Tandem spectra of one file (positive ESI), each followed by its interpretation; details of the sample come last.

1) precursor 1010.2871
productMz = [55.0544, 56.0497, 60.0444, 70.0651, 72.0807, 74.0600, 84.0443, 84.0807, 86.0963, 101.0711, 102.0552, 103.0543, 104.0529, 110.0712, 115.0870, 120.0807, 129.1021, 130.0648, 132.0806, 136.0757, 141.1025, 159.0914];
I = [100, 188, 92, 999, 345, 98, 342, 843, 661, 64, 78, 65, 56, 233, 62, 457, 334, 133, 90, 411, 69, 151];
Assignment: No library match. No confident formula. Small ions: 159.0914 C10H11N2+, 141.1025 C7H13N2O+, 136.0757 C8H10NO+, 132.0806 C9H10N+, 130.0648 C9H8N+, 129.1021 C6H13N2O+, 120.0807 C8H10N+, 115.0870 C5H11N2O+, 110.0712 C5H8N3+, 103.0543 C8H7+, 102.0552 C4H8NO2+, 101.0711 C4H9N2O+, 86.0963 C5H12N+, 84.0807 C5H10N+, 84.0443 C4H6NO+, 74.0600 C3H8NO+, 72.0807 C4H10N+, 70.0651 C4H8N+, 60.0444 C2H6NO+, 56.0497 C3H6N+, 55.0544 C4H7+. Commonly read as 159.0914 (tryptophan immonium), 136.0757 (tyrosine immonium), 120.0807 (phenylalanine immonium), though other structures fit. RT = 298 s

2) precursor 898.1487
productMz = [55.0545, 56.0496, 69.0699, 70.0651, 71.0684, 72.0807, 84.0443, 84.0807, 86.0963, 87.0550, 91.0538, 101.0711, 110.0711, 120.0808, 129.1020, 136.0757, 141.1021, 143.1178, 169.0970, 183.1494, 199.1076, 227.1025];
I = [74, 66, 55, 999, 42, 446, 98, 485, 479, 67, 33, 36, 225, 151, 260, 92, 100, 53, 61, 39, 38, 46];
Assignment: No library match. No confident formula. Small ions: 169.0970 C8H13N2O2+, 143.1178 C7H15N2O+, 141.1021 C7H13N2O+, 136.0757 C8H10NO+, 129.1020 C6H13N2O+, 120.0808 C8H10N+, 110.0711 C5H8N3+, 87.0550 C3H7N2O+, 86.0963 C5H12N+, 84.0807 C5H10N+, 84.0443 C4H6NO+, 72.0807 C4H10N+, 70.0651 C4H8N+, 69.0699 C5H9+, 56.0496 C3H6N+, 55.0545 C4H7+. Commonly read as 120.0808 (phenylalanine immonium), 110.0711 (histidine immonium), 86.0963 (leucine or isoleucine immonium), though other structures fit. RT = 281 s

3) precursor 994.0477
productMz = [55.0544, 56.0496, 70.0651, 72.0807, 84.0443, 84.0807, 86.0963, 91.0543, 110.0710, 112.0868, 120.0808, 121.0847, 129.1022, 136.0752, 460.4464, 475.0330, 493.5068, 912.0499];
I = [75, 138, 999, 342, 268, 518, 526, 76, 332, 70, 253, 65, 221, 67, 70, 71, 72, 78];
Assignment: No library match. No confident formula. Small ions: 136.0752 C8H10NO+, 129.1022 C6H13N2O+, 120.0808 C8H10N+, 112.0868 C5H10N3+, 110.0710 C5H8N3+, 91.0543 C7H7+, 86.0963 C5H12N+, 84.0807 C5H10N+, 84.0443 C4H6NO+, 72.0807 C4H10N+, 70.0651 C4H8N+, 56.0496 C3H6N+, 55.0544 C4H7+. Commonly read as 120.0808 (phenylalanine immonium), 110.0710 (histidine immonium), 86.0963 (leucine or isoleucine immonium), though other structures fit. RT = 310 s

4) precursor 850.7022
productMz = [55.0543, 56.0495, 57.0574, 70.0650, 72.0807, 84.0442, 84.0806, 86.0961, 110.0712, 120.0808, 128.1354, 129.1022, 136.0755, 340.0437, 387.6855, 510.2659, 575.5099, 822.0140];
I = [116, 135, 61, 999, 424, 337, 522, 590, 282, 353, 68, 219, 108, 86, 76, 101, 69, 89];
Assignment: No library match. No confident formula. Small ions: 136.0755 C8H10NO+, 129.1022 C6H13N2O+, 120.0808 C8H10N+, 110.0712 C5H8N3+, 86.0961 C5H12N+, 84.0806 C5H10N+, 84.0442 C4H6NO+, 72.0807 C4H10N+, 70.0650 C4H8N+, 56.0495 C3H6N+, 55.0543 C4H7+. Commonly read as 120.0808 (phenylalanine immonium), 110.0712 (histidine immonium), 86.0961 (leucine or isoleucine immonium), though other structures fit. RT = 314 s

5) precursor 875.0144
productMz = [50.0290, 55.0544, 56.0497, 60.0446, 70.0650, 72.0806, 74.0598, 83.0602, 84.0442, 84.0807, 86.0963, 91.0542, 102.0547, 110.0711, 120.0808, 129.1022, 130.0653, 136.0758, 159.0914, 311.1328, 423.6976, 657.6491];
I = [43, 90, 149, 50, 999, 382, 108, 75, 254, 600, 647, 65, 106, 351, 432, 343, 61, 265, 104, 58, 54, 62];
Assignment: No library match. No confident formula. Small ions: 159.0914 C10H11N2+, 136.0758 C8H10NO+, 130.0653 C9H8N+, 129.1022 C6H13N2O+, 120.0808 C8H10N+, 110.0711 C5H8N3+, 102.0547 C4H8NO2+, 91.0542 C7H7+, 86.0963 C5H12N+, 84.0807 C5H10N+, 84.0442 C4H6NO+, 83.0602 C4H7N2+, 74.0598 C3H8NO+, 72.0806 C4H10N+, 70.0650 C4H8N+, 56.0497 C3H6N+, 55.0544 C4H7+. Commonly read as 136.0758 (tyrosine immonium), 120.0808 (phenylalanine immonium), 110.0711 (histidine immonium), though other structures fit. RT = 303 s

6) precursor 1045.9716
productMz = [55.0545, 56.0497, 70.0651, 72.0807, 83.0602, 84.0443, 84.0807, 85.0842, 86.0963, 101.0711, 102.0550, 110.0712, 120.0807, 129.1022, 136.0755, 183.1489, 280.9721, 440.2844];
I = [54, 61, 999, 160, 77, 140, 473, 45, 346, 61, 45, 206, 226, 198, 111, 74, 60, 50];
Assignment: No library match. No confident formula. Small ions: 136.0755 C8H10NO+, 129.1022 C6H13N2O+, 120.0807 C8H10N+, 110.0712 C5H8N3+, 101.0711 C4H9N2O+, 86.0963 C5H12N+, 84.0807 C5H10N+, 84.0443 C4H6NO+, 83.0602 C4H7N2+, 72.0807 C4H10N+, 70.0651 C4H8N+, 56.0497 C3H6N+, 55.0545 C4H7+. Commonly read as 120.0807 (phenylalanine immonium), 110.0712 (histidine immonium), 86.0963 (leucine or isoleucine immonium), though other structures fit. RT = 292 s

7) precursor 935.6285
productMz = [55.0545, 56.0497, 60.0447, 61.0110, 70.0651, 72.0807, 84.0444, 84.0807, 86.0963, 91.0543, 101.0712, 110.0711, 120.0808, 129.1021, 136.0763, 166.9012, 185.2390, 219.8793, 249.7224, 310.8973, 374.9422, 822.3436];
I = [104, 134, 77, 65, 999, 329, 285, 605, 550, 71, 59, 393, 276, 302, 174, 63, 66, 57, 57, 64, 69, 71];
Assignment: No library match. No confident formula. Small ions: 129.1021 C6H13N2O+, 120.0808 C8H10N+, 110.0711 C5H8N3+, 101.0712 C4H9N2O+, 91.0543 C7H7+, 86.0963 C5H12N+, 84.0807 C5H10N+, 84.0444 C4H6NO+, 72.0807 C4H10N+, 70.0651 C4H8N+, 60.0447 C2H6NO+, 56.0497 C3H6N+, 55.0545 C4H7+. Commonly read as 120.0808 (phenylalanine immonium), 110.0711 (histidine immonium), 86.0963 (leucine or isoleucine immonium), though other structures fit. RT = 316 s

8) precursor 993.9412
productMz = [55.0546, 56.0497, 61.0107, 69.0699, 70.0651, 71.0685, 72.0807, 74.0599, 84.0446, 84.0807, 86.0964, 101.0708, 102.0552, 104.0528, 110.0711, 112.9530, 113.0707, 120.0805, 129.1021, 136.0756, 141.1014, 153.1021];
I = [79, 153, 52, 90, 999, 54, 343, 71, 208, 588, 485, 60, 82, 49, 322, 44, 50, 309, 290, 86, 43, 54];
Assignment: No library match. No confident formula. Small ions: 153.1021 C8H13N2O+, 136.0756 C8H10NO+, 129.1021 C6H13N2O+, 120.0805 C8H10N+, 110.0711 C5H8N3+, 102.0552 C4H8NO2+, 101.0708 C4H9N2O+, 86.0964 C5H12N+, 84.0807 C5H10N+, 84.0446 C4H6NO+, 74.0599 C3H8NO+, 72.0807 C4H10N+, 70.0651 C4H8N+, 69.0699 C5H9+, 56.0497 C3H6N+, 55.0546 C4H7+. Commonly read as 120.0805 (phenylalanine immonium), 110.0711 (histidine immonium), 86.0964 (leucine or isoleucine immonium), though other structures fit. RT = 312 s

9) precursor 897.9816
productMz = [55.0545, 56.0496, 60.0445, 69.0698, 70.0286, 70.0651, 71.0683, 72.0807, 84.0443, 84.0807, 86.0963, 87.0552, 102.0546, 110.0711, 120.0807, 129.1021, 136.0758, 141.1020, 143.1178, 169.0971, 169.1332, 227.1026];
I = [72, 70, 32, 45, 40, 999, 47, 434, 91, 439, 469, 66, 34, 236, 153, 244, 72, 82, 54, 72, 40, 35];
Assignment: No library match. No confident formula. Small ions: 169.0971 C8H13N2O2+, 143.1178 C7H15N2O+, 141.1020 C7H13N2O+, 136.0758 C8H10NO+, 129.1021 C6H13N2O+, 120.0807 C8H10N+, 110.0711 C5H8N3+, 87.0552 C3H7N2O+, 86.0963 C5H12N+, 84.0807 C5H10N+, 84.0443 C4H6NO+, 72.0807 C4H10N+, 70.0651 C4H8N+, 56.0496 C3H6N+, 55.0545 C4H7+. Commonly read as 120.0807 (phenylalanine immonium), 110.0711 (histidine immonium), 86.0963 (leucine or isoleucine immonium), though other structures fit. RT = 280 s

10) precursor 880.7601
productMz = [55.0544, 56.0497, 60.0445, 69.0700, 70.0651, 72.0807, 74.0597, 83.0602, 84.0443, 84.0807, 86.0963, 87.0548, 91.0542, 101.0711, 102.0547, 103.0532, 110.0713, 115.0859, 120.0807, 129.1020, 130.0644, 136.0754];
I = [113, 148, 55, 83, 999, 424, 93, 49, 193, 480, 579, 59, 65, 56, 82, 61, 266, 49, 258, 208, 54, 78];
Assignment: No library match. No confident formula. Small ions: 136.0754 C8H10NO+, 130.0644 C9H8N+, 129.1020 C6H13N2O+, 120.0807 C8H10N+, 110.0713 C5H8N3+, 102.0547 C4H8NO2+, 101.0711 C4H9N2O+, 91.0542 C7H7+, 87.0548 C3H7N2O+, 86.0963 C5H12N+, 84.0807 C5H10N+, 84.0443 C4H6NO+, 74.0597 C3H8NO+, 72.0807 C4H10N+, 70.0651 C4H8N+, 69.0700 C5H9+, 60.0445 C2H6NO+, 56.0497 C3H6N+, 55.0544 C4H7+. Commonly read as 120.0807 (phenylalanine immonium), 110.0713 (histidine immonium), 86.0963 (leucine or isoleucine immonium), though other structures fit. RT = 314 s

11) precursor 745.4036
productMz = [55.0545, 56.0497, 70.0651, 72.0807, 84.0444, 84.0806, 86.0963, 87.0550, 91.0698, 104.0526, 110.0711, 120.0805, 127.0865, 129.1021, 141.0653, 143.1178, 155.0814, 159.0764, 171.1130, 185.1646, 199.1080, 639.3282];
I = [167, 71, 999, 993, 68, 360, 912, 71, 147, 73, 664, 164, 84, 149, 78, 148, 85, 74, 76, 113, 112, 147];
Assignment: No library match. No confident formula. Small ions: 171.1130 C8H15N2O2+, 159.0764 C6H11N2O3+, 155.0814 C7H11N2O2+, 143.1178 C7H15N2O+, 141.0653 C6H9N2O2+, 129.1021 C6H13N2O+, 127.0865 C6H11N2O+, 120.0805 C8H10N+, 110.0711 C5H8N3+, 87.0550 C3H7N2O+, 86.0963 C5H12N+, 84.0806 C5H10N+, 84.0444 C4H6NO+, 72.0807 C4H10N+, 70.0651 C4H8N+, 56.0497 C3H6N+, 55.0545 C4H7+. Commonly read as 120.0805 (phenylalanine immonium), 110.0711 (histidine immonium), 86.0963 (leucine or isoleucine immonium), though other structures fit. RT = 275 s

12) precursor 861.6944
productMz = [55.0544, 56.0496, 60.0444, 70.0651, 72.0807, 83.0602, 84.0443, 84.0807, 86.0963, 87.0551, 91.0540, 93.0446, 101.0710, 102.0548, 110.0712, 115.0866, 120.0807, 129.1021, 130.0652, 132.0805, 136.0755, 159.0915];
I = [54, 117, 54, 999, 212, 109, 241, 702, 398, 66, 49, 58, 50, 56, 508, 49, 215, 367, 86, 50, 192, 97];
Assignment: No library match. No confident formula. Small ions: 159.0915 C10H11N2+, 136.0755 C8H10NO+, 132.0805 C9H10N+, 130.0652 C9H8N+, 129.1021 C6H13N2O+, 120.0807 C8H10N+, 110.0712 C5H8N3+, 102.0548 C4H8NO2+, 101.0710 C4H9N2O+, 93.0446 C5H5N2+, 87.0551 C3H7N2O+, 86.0963 C5H12N+, 84.0807 C5H10N+, 84.0443 C4H6NO+, 83.0602 C4H7N2+, 72.0807 C4H10N+, 70.0651 C4H8N+, 60.0444 C2H6NO+, 56.0496 C3H6N+, 55.0544 C4H7+. Commonly read as 136.0755 (tyrosine immonium), 120.0807 (phenylalanine immonium), 110.0712 (histidine immonium), though other structures fit. RT = 293 s

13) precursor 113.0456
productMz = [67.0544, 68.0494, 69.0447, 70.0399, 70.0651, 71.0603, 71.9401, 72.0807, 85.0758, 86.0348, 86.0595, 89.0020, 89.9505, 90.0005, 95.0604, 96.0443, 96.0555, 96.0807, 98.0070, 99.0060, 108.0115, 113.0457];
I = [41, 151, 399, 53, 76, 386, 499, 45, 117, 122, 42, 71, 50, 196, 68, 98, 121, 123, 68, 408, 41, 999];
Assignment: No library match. No confident formula. Losses from the precursor: HCN to 86.0348, HNCO to 70.0399. Small ions: 96.0443 C5H6NO+, 70.0399 C2H4N3+, 69.0447 C3H5N2+, 68.0494 C4H6N+, 67.0544 C5H7+. RT = 62 s

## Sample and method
Organism: Mus musculus
Instrument: Q Exactive
Study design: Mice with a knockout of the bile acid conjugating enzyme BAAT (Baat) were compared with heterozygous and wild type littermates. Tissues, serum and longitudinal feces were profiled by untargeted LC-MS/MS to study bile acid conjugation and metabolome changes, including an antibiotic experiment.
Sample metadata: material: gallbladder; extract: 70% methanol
Title: BAAT knockout mouse metabolome
